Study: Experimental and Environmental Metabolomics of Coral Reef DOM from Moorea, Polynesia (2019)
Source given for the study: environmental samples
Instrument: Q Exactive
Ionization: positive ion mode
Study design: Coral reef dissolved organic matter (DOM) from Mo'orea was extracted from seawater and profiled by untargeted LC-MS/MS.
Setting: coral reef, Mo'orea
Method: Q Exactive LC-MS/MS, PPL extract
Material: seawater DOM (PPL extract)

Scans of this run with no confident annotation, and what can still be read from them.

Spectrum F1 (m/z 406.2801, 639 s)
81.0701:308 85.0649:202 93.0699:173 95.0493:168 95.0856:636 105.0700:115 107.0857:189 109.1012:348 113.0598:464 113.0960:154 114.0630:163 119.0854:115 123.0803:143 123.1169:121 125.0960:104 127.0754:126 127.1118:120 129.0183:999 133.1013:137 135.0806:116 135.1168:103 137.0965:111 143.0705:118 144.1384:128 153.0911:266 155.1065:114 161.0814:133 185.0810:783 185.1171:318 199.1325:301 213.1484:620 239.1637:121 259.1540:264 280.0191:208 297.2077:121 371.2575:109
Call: Peaks explained: 185.0810 C9H13O4+, 129.0183 C5H5O4+. Best ion formula, uncertain: C20H40NO7+.

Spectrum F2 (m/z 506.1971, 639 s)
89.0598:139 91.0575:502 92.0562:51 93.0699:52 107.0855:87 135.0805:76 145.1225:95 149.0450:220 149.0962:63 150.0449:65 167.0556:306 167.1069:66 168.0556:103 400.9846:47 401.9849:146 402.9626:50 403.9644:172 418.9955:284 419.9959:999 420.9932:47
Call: By mass alone: 168.0556 C10H6N3+, 149.0450 C5H9O5+, 145.1225 C8H17O2+, 107.0855 C8H11+, 89.0598 C4H9O2+.

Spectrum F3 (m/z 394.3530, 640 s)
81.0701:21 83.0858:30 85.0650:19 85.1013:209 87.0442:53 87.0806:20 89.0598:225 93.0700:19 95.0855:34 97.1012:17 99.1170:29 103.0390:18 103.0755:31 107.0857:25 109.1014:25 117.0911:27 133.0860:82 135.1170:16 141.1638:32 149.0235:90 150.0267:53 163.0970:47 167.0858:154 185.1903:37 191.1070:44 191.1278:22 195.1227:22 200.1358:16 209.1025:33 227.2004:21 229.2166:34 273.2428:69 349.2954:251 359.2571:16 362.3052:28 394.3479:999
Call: Neutral losses: C2H7N to 349.2954. By mass alone: 163.0970 C7H15O4+, 133.0860 C6H13O3+, 89.0598 C4H9O2+, 87.0442 C4H7O2+, 85.1013 C6H13+. Commonly read as 133.0860 (polyethylene glycol unit), 89.0598 (polyethylene glycol unit), though other structures fit.
